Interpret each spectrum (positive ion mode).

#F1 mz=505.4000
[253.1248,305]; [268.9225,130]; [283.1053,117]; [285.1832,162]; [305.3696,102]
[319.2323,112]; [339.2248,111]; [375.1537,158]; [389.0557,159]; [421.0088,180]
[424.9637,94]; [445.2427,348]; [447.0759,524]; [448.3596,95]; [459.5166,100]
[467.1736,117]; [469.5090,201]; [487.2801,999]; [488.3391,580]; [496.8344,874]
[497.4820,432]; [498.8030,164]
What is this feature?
Ion formula probably C30H53N2O4+. A better scan would help confirm this. Much of the strong signal is not assigned to this ion. Eluted at 25.5 min.

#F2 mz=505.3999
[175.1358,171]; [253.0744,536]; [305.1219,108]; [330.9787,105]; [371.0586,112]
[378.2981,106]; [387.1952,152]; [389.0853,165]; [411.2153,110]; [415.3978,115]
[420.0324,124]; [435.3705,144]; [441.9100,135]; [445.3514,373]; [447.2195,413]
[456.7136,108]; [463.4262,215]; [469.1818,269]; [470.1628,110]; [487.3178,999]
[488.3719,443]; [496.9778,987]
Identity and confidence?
Ion formula probably C30H53N2O4+. A better scan would help confirm this. Eluted at 25.4 min.

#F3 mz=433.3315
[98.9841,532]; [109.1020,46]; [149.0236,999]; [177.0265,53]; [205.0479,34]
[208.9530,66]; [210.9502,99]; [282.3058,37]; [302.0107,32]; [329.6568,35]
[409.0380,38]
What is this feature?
Ion formula probably C27H45O4+. Eluted at 26.0 min.
Possible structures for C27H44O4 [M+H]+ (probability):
16% 2-O-decyl 1-O-nonyl benzene-1,2-dicarboxylate, CCCCCCCCCCOC(=O)c1ccccc1C(=O)OCCCCCCCCC
84% not listed
Fragment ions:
149.0236 C8H5O3+
109.1020 C8H13+

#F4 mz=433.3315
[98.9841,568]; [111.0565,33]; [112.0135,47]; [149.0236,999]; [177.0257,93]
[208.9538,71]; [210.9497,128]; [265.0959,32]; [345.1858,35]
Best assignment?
Ion formula probably C27H45O4+. Eluted at 25.3 min.
Possible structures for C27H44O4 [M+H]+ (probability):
16% 2-O-decyl 1-O-nonyl benzene-1,2-dicarboxylate, CCCCCCCCCCOC(=O)c1ccccc1C(=O)OCCCCCCCCC
84% not listed
Fragment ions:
149.0236 C8H5O3+

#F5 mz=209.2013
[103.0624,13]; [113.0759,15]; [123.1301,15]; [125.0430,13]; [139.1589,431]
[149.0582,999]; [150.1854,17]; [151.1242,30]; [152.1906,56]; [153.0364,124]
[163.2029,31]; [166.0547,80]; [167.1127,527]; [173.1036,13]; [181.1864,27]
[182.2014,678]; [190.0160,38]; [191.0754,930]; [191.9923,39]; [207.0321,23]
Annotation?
The ion is C13H25N2+. A better scan would help confirm this. Much of the strong signal is not assigned to this ion. Eluted at 24.9 min.

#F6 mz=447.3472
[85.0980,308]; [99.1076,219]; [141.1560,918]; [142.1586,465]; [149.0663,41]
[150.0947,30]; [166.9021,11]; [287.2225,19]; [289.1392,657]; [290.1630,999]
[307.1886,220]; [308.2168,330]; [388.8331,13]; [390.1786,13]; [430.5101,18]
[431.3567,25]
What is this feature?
Ion formula probably C28H47O4+. A better scan would help confirm this. Much of the strong signal is not assigned to this ion. Eluted at 25.9 min.

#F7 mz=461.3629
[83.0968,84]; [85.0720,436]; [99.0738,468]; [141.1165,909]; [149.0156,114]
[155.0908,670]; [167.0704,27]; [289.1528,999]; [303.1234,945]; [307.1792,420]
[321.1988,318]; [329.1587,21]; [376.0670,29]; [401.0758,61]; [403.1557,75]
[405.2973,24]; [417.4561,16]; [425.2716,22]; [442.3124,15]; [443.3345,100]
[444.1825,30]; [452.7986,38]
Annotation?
The ion is C29H49O4+. A better scan would help confirm this. Much of the strong signal is not assigned to this ion. Eluted at 25.1 min.

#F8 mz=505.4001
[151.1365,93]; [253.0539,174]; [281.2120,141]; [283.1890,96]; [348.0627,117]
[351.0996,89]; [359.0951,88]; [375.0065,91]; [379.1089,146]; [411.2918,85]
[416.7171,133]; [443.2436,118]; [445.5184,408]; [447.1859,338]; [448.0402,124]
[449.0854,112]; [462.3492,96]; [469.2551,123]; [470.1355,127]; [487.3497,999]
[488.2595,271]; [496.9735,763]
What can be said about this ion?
Ion formula probably C30H53N2O4+. A better scan would help confirm this. Much of the strong signal is not assigned to this ion. Eluted at 25.0 min.

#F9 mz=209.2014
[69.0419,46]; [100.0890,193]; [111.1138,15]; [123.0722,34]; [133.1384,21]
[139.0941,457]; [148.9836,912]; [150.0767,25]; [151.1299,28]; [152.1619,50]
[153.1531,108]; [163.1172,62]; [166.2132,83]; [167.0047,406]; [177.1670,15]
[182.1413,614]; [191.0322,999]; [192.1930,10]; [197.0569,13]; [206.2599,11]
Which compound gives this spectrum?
The ion is C13H25N2+. A better scan would help confirm this. Much of the strong signal is not assigned to this ion. Eluted at 25.1 min.

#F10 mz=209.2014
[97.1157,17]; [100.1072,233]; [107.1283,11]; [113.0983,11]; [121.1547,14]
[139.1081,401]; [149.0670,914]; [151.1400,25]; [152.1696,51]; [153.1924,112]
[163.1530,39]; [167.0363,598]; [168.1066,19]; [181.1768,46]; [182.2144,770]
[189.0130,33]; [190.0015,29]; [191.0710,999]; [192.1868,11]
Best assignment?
The ion is C13H25N2+. A better scan would help confirm this. Much of the strong signal is not assigned to this ion. Eluted at 25.9 min.

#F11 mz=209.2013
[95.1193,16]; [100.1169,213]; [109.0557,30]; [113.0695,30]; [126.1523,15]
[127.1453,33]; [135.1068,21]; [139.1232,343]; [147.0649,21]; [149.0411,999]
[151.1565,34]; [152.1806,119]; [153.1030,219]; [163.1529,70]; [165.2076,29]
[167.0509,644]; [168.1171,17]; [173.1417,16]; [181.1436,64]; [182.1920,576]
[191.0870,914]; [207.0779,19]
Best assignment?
The ion is C13H25N2+. A better scan would help confirm this. Much of the strong signal is not assigned to this ion. Eluted at 24.7 min.

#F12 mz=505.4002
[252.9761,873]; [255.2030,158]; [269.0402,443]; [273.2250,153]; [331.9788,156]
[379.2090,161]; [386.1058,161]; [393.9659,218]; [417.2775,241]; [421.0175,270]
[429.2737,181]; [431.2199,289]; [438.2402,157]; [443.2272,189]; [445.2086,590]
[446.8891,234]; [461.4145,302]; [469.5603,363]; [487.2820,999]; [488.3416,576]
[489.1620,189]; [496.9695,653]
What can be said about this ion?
Reads as siloxane background ion. A better scan would help confirm this. Eluted at 26.2 min.

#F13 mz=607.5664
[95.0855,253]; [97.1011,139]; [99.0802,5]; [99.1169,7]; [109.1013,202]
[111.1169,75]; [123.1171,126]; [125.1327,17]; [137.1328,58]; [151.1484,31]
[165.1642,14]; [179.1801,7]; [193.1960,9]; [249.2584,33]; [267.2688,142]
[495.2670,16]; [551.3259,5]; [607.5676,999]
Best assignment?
The ion is C39H75O4+. Likely class: Glycerolipids. Eluted at 25.1 min.
Fragment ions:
607.5676 C39H75O4+ precursor
267.2688 C18H35O+
249.2584 C18H33+
165.1642 C12H21+
151.1484 C11H19+
137.1328 C10H17+
125.1327 C9H17+
123.1171 C9H15+
111.1169 C8H15+
109.1013 C8H13+
97.1011 C7H13+
95.0855 C7H11+

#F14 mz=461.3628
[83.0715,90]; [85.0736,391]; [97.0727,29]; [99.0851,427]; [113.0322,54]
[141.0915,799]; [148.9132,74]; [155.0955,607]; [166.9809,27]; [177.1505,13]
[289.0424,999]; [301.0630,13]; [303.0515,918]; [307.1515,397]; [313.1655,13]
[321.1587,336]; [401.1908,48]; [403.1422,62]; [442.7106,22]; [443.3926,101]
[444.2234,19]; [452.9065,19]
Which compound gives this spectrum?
The ion is C29H49O4+. A better scan would help confirm this. Much of the strong signal is not assigned to this ion. Eluted at 25.3 min.

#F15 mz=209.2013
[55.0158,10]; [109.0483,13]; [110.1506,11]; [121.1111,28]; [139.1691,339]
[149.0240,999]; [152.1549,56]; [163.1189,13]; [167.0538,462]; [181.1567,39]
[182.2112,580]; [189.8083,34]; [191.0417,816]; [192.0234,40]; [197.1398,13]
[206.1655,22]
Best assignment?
The ion is C13H25N2+. A better scan would help confirm this. Much of the strong signal is not assigned to this ion. Eluted at 26.3 min.

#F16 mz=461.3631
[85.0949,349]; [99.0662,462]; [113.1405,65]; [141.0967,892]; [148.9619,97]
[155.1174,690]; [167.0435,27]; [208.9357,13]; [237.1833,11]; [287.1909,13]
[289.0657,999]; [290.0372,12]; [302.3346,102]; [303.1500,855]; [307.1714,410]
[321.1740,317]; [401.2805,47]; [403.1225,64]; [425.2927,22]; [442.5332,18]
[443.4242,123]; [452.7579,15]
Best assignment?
Ion formula probably C29H49O4+. A better scan would help confirm this. Much of the strong signal is not assigned to this ion. Eluted at 26.2 min.

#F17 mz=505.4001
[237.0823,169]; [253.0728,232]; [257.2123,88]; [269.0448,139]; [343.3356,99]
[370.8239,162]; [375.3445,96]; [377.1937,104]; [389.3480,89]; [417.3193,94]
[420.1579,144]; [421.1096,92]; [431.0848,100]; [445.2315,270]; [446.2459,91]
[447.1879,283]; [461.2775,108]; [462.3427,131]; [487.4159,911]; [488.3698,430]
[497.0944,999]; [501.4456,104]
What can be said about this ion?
Ion formula probably C30H53N2O4+. A better scan would help confirm this. Much of the strong signal is not assigned to this ion. Eluted at 25.7 min.

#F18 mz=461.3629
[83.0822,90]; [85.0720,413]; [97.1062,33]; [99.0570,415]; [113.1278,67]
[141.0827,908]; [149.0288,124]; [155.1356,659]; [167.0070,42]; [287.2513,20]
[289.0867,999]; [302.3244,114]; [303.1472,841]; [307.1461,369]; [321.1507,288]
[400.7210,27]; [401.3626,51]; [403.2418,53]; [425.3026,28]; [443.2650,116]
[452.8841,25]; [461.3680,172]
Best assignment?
The ion is C29H49O4+. A better scan would help confirm this. Much of the strong signal is not assigned to this ion. Eluted at 24.8 min.

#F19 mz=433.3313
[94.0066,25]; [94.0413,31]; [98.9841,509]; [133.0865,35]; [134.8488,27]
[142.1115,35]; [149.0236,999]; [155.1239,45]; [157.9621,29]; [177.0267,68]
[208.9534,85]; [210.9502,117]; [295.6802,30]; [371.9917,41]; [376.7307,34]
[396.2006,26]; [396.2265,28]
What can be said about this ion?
Ion formula probably C27H45O4+. Eluted at 25.7 min.
Possible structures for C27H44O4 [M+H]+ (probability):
16% 2-O-decyl 1-O-nonyl benzene-1,2-dicarboxylate, CCCCCCCCCCOC(=O)c1ccccc1C(=O)OCCCCCCCCC
84% not listed
Fragment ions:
149.0236 C8H5O3+

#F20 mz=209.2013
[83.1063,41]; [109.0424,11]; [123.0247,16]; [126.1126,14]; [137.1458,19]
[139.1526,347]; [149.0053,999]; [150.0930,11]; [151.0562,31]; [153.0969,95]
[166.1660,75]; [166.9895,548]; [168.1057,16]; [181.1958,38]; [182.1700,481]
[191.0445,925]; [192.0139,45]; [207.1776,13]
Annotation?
The ion is C13H25N2+. A better scan would help confirm this. Much of the strong signal is not assigned to this ion. Eluted at 25.3 min.

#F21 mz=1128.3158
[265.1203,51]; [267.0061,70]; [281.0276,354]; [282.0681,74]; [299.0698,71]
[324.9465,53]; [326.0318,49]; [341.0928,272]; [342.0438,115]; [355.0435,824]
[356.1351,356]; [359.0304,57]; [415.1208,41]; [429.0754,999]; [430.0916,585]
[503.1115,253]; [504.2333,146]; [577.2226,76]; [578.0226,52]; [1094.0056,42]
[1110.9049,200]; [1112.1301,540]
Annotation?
Reads as siloxane background ion. A better scan would help confirm this. Eluted at 25.5 min.

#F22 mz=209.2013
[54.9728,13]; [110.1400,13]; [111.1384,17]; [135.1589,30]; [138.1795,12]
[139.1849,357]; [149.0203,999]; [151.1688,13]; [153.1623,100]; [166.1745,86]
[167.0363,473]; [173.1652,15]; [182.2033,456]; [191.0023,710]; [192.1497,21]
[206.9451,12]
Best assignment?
The ion is C13H25N2+. A better scan would help confirm this. Much of the strong signal is not assigned to this ion. Eluted at 26.1 min.

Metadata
Sample origin: Homo sapiens
MS platform: LTQ Velos ETD
Sample metadata: material: cerebrospinal fluid; clinical group: reference population (no known metabolic disease); method: lipidomics LC-MS/MS positive mode
Data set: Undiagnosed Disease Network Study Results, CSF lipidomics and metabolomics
Keywords: metabolomics, lipidomics, rare disease, undiagnosed diseases, cerebrospinal fluid
Accession: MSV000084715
